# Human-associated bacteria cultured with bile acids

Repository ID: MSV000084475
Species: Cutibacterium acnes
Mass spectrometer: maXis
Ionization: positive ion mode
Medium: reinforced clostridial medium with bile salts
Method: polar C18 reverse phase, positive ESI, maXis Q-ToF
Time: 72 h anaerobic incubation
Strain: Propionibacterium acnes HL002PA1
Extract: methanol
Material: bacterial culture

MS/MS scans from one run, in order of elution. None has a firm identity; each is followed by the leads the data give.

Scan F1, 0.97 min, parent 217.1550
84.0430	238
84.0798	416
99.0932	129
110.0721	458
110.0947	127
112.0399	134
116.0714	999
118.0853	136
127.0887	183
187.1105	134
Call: Tentative composition C10H21N2O3+.
Annotated peaks: 112.0399 C5H6NO2+ | 116.0714 C5H10NO2+ | 118.0853 C5H12NO2+ (C5H9NO lost)

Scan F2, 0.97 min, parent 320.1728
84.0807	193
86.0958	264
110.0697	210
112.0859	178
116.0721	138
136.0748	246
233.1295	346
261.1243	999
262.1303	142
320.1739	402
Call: Tentatively N=C(N)NCCCC1NC(=O)C(Cc2ccc(O)cc2)NC1=O or a related isomer (C15H21N5O3, [M+H]+).
Annotated peaks: 84.0807 C5H10N+ | 86.0958 C5H12N+ | 136.0748 C8H10NO+ | 233.1295 C13H17N2O2+ (C2H5N3O lost) | 261.1243 C14H17N2O3+ (CH5N3 lost) | 320.1739 C15H22N5O3+ precursor
Structure candidates for C15H21N5O3 [M+H]+, most likely first: N=C(N)NCCCC1NC(=O)C(Cc2ccc(O)cc2)NC1=O (0.61) | not listed (0.39)

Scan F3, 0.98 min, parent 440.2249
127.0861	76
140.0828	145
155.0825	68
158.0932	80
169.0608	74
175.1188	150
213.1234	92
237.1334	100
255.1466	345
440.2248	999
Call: Likely formula C18H29N7O6 ([M+H]+, ion C18H30N7O6+). Class: Polypeptides.
Annotated peaks: 127.0861 C6H11N2O+ | 158.0932 C6H12N3O2+ | 169.0608 C7H9N2O3+ | 175.1188 C6H15N4O2+ | 213.1234 C10H17N2O3+ | 440.2248 C18H30N7O6+ precursor
Structure candidates for C18H29N7O6 [M+H]+, most likely first: N=C(N)NCCCC(NC(=O)C1CCCN1C(=O)CNC(=O)C1CCC(=O)N1)C(=O)O (in silico) (0.16) | not listed (0.84)

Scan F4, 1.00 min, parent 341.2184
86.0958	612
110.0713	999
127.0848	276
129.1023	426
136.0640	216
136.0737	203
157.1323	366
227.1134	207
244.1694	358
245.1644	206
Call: Likely formula C16H28N4O4 ([M+H]+, ion C16H29N4O4+). A better scan would help confirm this.
Annotated peaks: 86.0958 C5H12N+ | 110.0713 C5H8N3+ | 129.1023 C6H13N2O+ | 136.0640 C7H8N2O+• | 227.1134 C9H15N4O3+ | 244.1694 C14H20N4+• | 245.1644 C15H21N2O+ (CH8N2O3 lost)
Structure candidates for C16H28N4O4 [M+H]+, most likely first: prolylprolyllysine, NCCCCC(NC(=O)C1CCCN1C(=O)C1CCCN1)C(=O)O (0.16) | Lys-Pro-Pro, NCCCCC(N)C(=O)N1CCCC1C(=O)N1CCCC1C(=O)O (0.04) | not listed (0.80)

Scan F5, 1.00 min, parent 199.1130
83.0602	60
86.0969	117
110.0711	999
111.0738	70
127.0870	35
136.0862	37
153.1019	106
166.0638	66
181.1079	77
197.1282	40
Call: No formula scored well. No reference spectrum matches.

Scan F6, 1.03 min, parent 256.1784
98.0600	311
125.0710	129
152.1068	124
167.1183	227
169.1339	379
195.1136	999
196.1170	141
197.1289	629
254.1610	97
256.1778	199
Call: Tentative composition C11H22N5O2+. Class: Carboxylic acids and derivatives.
Annotated peaks: 98.0600 C5H8NO+ | 125.0710 C6H9N2O+ | 152.1068 C9H14NO+ | 167.1183 C9H15N2O+ (C2H7N3O lost) | 169.1339 C9H17N2O+ (C2H5N3O lost) | 195.1136 C10H15N2O2+ (CH7N3 lost) | 197.1289 C10H17N2O2+ (CH5N3 lost) | 256.1778 C11H22N5O2+ precursor
Structure candidates for C11H21N5O2 [M+H]+, most likely first: CC(C)C1NC(=O)C(CCCNC(=N)N)NC1=O (in silico) (0.16) | not listed (0.84)

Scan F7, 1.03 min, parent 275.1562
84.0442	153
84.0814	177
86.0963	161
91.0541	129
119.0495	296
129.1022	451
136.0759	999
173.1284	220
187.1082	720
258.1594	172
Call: Fragments with one fitting formula: 91.0541 C7H7+, 86.0963 C5H12N+, 84.0814 C5H10N+. Possible markers: 86.0963 (leucine or isoleucine immonium), 84.0814 (lysine or pipecolate immonium). No formula scored well. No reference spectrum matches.

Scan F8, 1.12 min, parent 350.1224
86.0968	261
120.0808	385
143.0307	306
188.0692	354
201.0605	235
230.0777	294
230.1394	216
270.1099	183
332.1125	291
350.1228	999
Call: Tentative composition C15H21NNaO7+. A better scan would help confirm this.
Annotated peaks: 86.0968 C5H12N+ | 120.0808 C8H10N+ | 143.0307 C4H8NaO4+ | 188.0692 C9H11NNaO2+ | 230.0777 C11H13NNaO3+ | 230.1394 C11H20NO4+ | 270.1099 C14H17NNaO3+ (CH4O4 lost) | 350.1228 C15H21NNaO7+ precursor

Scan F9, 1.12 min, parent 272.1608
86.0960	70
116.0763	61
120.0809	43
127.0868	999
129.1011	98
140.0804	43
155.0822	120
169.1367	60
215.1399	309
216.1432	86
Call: Tentatively Gly-Pro-Val, CC(C)C(NC(=O)C1CCCN1C(=O)CN)C(=O)O or a related isomer (C12H21N3O4, [M+H]+).
Annotated peaks: 86.0960 C5H12N+ | 120.0809 C8H10N+ | 127.0868 C6H11N2O+ | 155.0822 C7H11N2O2+ | 215.1399 C10H19N2O3+ (C2H3NO lost)
Structure candidates for C12H21N3O4 [M+H]+, most likely first: Gly-Pro-Val, CC(C)C(NC(=O)C1CCCN1C(=O)CN)C(=O)O (0.63) | not listed (0.37)

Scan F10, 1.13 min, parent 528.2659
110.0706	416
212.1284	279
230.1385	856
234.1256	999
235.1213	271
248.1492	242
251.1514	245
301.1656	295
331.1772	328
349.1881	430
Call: Likely formula C23H37N5O9 ([M+H]+, ion C23H38N5O9+).
Annotated peaks: 110.0706 C5H8N3+ | 212.1284 C11H18NO3+ | 230.1385 C11H20NO4+ | 234.1256 C14H18O3+• | 235.1213 C13H17NO3+• | 331.1772 C17H23N4O3+ | 349.1881 C17H25N4O4+
Structure candidates for C23H37N5O9 [M+H]+, most likely first: CC(C)CC(NCC(=O)C(O)C(O)C(O)CO)C(=O)NC(Cc1cnc[nH]1)C(=O)N1CCCC1C(=O)O (in silico) (0.17) | CCC(C)C(NCC(=O)C(O)C(O)C(O)CO)C(=O)NC(Cc1cnc[nH]1)C(=O)N1CCCC1C(=O)O (in silico) (0.03) | not listed (0.80)

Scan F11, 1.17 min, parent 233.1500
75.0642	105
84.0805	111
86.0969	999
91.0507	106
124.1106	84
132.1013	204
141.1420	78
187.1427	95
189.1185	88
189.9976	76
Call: Likely formula C10H20N2O4 ([M+H]+, ion C10H21N2O4+).
Annotated peaks: 84.0805 C5H10N+ | 86.0969 C5H12N+ | 91.0507 C2H7N2O2+ | 132.1013 C6H14NO2+

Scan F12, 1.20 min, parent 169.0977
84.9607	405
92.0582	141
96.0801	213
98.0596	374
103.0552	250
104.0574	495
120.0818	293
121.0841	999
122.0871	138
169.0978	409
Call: Tentative composition C8H13N2O2+.

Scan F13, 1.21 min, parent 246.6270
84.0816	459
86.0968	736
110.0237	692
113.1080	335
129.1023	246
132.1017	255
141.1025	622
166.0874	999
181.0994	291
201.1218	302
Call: No formula scored well. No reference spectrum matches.

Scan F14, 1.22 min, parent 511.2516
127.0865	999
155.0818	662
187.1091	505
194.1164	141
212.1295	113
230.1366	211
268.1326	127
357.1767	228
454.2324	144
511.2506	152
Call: Tentatively CC(NC(=O)C1CCCN1C(=O)CNC(=O)C1CC(O)CN1C(=O)C1CCCN1C(=O)CN)C(=O)O or a related isomer (C22H34N6O8, [M+H]+). Class: Polypeptides.
Annotated peaks: 127.0865 C6H11N2O+ | 155.0818 C7H11N2O2+ | 212.1295 C14H16N2+• | 268.1326 C17H18NO2+ | 357.1767 C15H25N4O6+ | 511.2506 C22H35N6O8+ precursor
Structure candidates for C22H34N6O8 [M+H]+, most likely first: CC(NC(=O)C1CCCN1C(=O)CNC(=O)C1CC(O)CN1C(=O)C1CCCN1C(=O)CN)C(=O)O (0.69) | not listed (0.31)

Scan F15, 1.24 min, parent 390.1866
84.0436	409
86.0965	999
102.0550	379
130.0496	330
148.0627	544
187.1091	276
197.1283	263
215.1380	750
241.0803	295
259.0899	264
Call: Tentatively Glu-Leu-Glu, CC(C)CC(NC(=O)C(N)CCC(=O)O)C(=O)NC(CCC(=O)O)C(=O)O or a related isomer (C16H27N3O8, [M+H]+). Class: Polypeptides.
Annotated peaks: 84.0436 C4H6NO+ | 86.0965 C5H12N+ | 102.0550 C4H8NO2+ | 130.0496 C5H8NO3+ | 148.0627 C8H8N2O+• | 197.1283 C10H17N2O2+ | 215.1380 C10H19N2O3+
Structure candidates for C16H27N3O8 [M+H]+, most likely first: Glu-Leu-Glu, CC(C)CC(NC(=O)C(N)CCC(=O)O)C(=O)NC(CCC(=O)O)C(=O)O (0.60) | Glu-Ile-Glu, CCC(C)C(NC(=O)C(N)CCC(=O)O)C(=O)NC(CCC(=O)O)C(=O)O (0.04) | not listed (0.36)

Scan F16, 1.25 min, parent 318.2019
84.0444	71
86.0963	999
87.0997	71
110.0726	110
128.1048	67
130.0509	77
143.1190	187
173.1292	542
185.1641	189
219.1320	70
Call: Likely formula C14H27N3O5 ([M+H]+, ion C14H28N3O5+).
Annotated peaks: 84.0444 C4H6NO+ | 86.0963 C5H12N+ | 173.1292 C8H17N2O2+ | 185.1641 C10H21N2O+
Structure candidates for C14H27N3O5 [M+H]+, most likely first: Val-Leu-Ser, CC(C)CC(NC(=O)C(N)C(C)C)C(=O)NC(CO)C(=O)O (0.07) | Leu-Ser-Val, CC(C)CC(N)C(=O)NC(CO)C(=O)NC(C(=O)O)C(C)C (0.04) | Ser-Leu-Val, CC(C)CC(NC(=O)C(N)CO)C(=O)NC(C(=O)O)C(C)C (0.04) | Val-Ile-Ser, CCC(C)C(NC(=O)C(N)C(C)C)C(=O)NC(CO)C(=O)O (0.03) | not listed (0.82)

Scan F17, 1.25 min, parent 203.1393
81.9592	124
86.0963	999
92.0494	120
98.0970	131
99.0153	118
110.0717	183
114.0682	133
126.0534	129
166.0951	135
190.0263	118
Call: Tentative composition C9H19N2O3+. Class: Carboxylic acids and derivatives.
Annotated peaks: 86.0963 C5H12N+ | 92.0494 C6H6N+ | 98.0970 C6H12N+

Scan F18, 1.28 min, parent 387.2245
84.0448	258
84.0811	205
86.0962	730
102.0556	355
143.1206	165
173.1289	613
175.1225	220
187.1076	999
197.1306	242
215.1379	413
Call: Tentative composition C17H31N4O6+.
Annotated peaks: 84.0448 C4H6NO+ | 84.0811 C5H10N+ | 86.0962 C5H12N+ | 102.0556 C4H8NO2+ | 173.1289 C8H17N2O2+ | 175.1225 C11H15N2+ | 187.1076 C8H15N2O3+ | 215.1379 C10H19N2O3+

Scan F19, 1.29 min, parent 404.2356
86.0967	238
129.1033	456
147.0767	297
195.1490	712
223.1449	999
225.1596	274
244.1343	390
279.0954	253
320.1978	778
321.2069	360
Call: Fragments with one fitting formula: 86.0967 C5H12N+. Possible markers: 86.0967 (leucine or isoleucine immonium). No formula scored well. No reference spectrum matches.

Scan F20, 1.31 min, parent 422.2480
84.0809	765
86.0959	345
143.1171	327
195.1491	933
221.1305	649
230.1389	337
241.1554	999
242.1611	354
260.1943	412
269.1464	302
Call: Tentative composition C18H36N3O8+. A better scan would help confirm this.
Annotated peaks: 84.0809 C5H10N+ | 86.0959 C5H12N+ | 143.1171 C7H15N2O+ | 195.1491 C11H19N2O+ | 230.1389 C11H20NO4+ | 241.1554 C12H21N2O3+

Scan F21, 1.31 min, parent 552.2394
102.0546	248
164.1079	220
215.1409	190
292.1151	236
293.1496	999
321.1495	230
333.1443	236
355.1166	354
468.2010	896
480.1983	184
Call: Likely formula C22H37N3O13 ([M+H]+, ion C22H38N3O13+). A better scan would help confirm this.
Annotated peaks: 102.0546 C4H8NO2+ | 164.1079 C10H14NO+ | 215.1409 C13H17N3+• | 293.1496 C15H21N2O4+ | 480.1983 C22H30N3O9+ (H8O4 lost)

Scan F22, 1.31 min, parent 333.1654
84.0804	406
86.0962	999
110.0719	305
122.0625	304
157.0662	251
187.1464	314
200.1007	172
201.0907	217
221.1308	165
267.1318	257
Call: Tentative composition C14H25N2O7+. Another ion of the same compound would help confirm this.

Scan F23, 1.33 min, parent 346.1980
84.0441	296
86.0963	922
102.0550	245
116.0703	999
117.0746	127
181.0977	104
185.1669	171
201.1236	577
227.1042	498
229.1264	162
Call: Likely formula C15H27N3O6 ([M+H]+, ion C15H28N3O6+).
Annotated peaks: 84.0441 C4H6NO+ | 86.0963 C5H12N+ | 102.0550 C4H8NO2+ | 116.0703 C5H10NO2+ | 181.0977 C9H13N2O2+ | 201.1236 C9H17N2O3+ | 227.1042 C13H13N3O+•

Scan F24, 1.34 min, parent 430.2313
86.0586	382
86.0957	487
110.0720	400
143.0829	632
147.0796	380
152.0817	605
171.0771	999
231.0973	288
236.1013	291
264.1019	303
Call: Likely formula C18H31N5O7 ([M+H]+, ion C18H32N5O7+). A better scan would help confirm this.
Annotated peaks: 86.0957 C5H12N+ | 110.0720 C5H8N3+ | 147.0796 C10H11O+ | 152.0817 C7H10N3O+ | 171.0771 C7H11N2O3+ | 231.0973 C9H15N2O5+

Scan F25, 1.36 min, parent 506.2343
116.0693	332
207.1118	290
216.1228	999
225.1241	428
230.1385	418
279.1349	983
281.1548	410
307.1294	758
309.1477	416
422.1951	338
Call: Tentative composition C21H36N3O11+. A better scan would help confirm this.
Annotated peaks: 207.1118 C11H15N2O2+ | 216.1228 C10H18NO4+ | 225.1241 C11H17N2O3+ | 230.1385 C11H20NO4+ | 279.1349 C14H19N2O4+ | 281.1548 C19H21O2+ | 309.1477 C20H21O3+
Structure candidates for C21H35N3O11 [M+H]+, most likely first: CC(C)C(NCC(=O)C(O)C(O)C(O)CO)C(=O)NC(CCC(=O)O)C(=O)N1CCCC1C(=O)O (in silico) (0.10) | not listed (0.90)

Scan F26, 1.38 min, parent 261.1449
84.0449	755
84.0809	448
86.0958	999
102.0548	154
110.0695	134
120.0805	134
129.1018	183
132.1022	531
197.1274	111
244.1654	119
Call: Likely formula C11H20N2O5 ([M+H]+, ion C11H21N2O5+).
Annotated peaks: 84.0449 C4H6NO+ | 84.0809 C5H10N+ | 86.0958 C5H12N+ | 102.0548 C4H8NO2+ | 120.0805 C8H10N+ | 129.1018 C6H13N2O+ | 132.1022 C6H14NO2+ | 197.1274 C10H17N2O2+ (CH2O2 + H2O lost)
Structure candidates for C11H20N2O5 [M+H]+, most likely first: Glu-Leu, CC(C)CC(NC(=O)C(N)CCC(=O)O)C(=O)O (0.21) | gamma-Glu-Ile, CCC(C)C(NC(=O)CCC(N)C(=O)O)C(=O)O (0.11) | 2-[(2-amino-4-carboxybutanoyl)amino]hexanoic acid, CCCCC(NC(=O)C(N)CCC(=O)O)C(=O)O (0.06) | 2-[[(4S)-4-amino-4-carboxybutanoyl]amino]hexanoic acid, CCCCC(NC(=O)CCC(N)C(=O)O)C(=O)O (0.04) | gamma-Glutamylleucine, CC(C)CC(NC(=O)CCC(N)C(=O)O)C(=O)O (0.04) | not listed (0.54)

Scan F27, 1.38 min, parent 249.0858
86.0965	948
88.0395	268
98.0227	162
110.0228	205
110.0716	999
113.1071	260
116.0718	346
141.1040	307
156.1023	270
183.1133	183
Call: Tentative composition C10H14N2NaO4+. A better scan would help confirm this.

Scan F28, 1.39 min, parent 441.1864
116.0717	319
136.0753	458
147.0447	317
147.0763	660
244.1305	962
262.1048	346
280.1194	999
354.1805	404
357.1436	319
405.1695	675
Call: Likely formula C20H28N2O9 ([M+H]+, ion C20H29N2O9+). Class: Carboxylic acids and derivatives. A better scan would help confirm this.
Annotated peaks: 136.0753 C8H10NO+ | 147.0447 C9H7O2+ | 147.0763 C5H11N2O3+ | 280.1194 C14H18NO5+ | 354.1805 C17H26N2O6+• | 357.1436 C19H21N2O5+ (CH8O4 lost)
Structure candidates for C20H28N2O9 [M+H]+, most likely first: O=C(CNC(Cc1ccc(O)cc1)C(=O)N1CCCC1C(=O)O)C(O)C(O)C(O)CO (in silico) (0.06) | O=C(O)C1CCCN1C(=O)C(Cc1ccc(O)cc1)NCC1(O)OC(CO)C(O)C1O (in silico) (0.05) | not listed (0.89)

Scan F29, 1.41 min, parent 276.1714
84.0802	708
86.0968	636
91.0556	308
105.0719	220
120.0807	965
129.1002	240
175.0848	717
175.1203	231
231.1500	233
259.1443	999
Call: Likely formula C15H21N3O2 ([M+H]+, ion C15H22N3O2+).
Annotated peaks: 84.0802 C5H10N+ | 86.0968 C5H12N+ | 120.0807 C8H10N+ | 231.1500 C14H19N2O+ (CH3NO lost) | 259.1443 C15H19N2O2+ (NH3 lost)
Structure candidates, most likely first: 3-(4-aminobutyl)-6-benzylpiperazine-2,5-dione, NCCCCC1NC(=O)C(Cc2ccccc2)NC1=O as [M+H]+ (0.07) | Lysylphenylalanine, NCCCCC(N)C(=O)NC(Cc1ccccc1)C(=O)O as [M+H-H2O]+ (0.03) | not listed (0.90)

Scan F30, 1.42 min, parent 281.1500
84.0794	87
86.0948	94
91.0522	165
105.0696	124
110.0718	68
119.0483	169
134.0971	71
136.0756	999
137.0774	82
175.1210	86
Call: Tentatively Tyrosyl-Valine, CC(C)C(NC(=O)C(N)Cc1ccc(O)cc1)C(=O)O or a related isomer (C14H20N2O4, [M+H]+). Class: Carboxylic acids and derivatives.
Annotated peaks: 105.0696 C8H9+ | 119.0483 C8H7O+ | 134.0971 C9H12N+ | 136.0756 C8H10NO+
Structure candidates for C14H20N2O4 [M+H]+, most likely first: Tyrosyl-Valine, CC(C)C(NC(=O)C(N)Cc1ccc(O)cc1)C(=O)O (0.51) | Val-Tyr, CC(C)C(N)C(=O)NC(Cc1ccc(O)cc1)C(=O)O (0.04) | not listed (0.45)

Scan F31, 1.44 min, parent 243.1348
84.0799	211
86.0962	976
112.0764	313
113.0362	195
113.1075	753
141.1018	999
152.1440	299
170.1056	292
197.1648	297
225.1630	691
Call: Likely formula C11H18N2O4 ([M+H]+, ion C11H19N2O4+).
Annotated peaks: 84.0799 C5H10N+ | 86.0962 C5H12N+ | 112.0764 C6H10NO+ | 113.1075 C6H13N2+ | 141.1018 C7H13N2O+ | 152.1440 C10H18N+ (CHNO4 lost)

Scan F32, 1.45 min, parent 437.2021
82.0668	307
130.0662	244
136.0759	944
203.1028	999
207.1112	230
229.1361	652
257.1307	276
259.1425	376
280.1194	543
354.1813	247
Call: Tentative composition C20H29N4O7+. A better scan would help confirm this.
Annotated peaks: 136.0759 C8H10NO+ | 203.1028 C8H15N2O4+ | 280.1194 C14H18NO5+

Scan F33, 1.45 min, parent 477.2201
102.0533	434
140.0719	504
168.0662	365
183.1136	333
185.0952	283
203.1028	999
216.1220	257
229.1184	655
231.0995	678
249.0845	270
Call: Likely formula C19H32N4O10 ([M+H]+, ion C19H33N4O10+). A better scan would help confirm this.
Annotated peaks: 168.0662 C8H10NO3+ | 183.1136 C9H15N2O2+ | 185.0952 C13H13O+ | 203.1028 C8H15N2O4+ | 229.1184 C10H17N2O4+ | 231.0995 C12H13N3O2+•

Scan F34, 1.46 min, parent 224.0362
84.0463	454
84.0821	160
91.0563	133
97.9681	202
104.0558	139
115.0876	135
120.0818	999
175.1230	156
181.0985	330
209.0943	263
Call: No formula scored well. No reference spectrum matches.
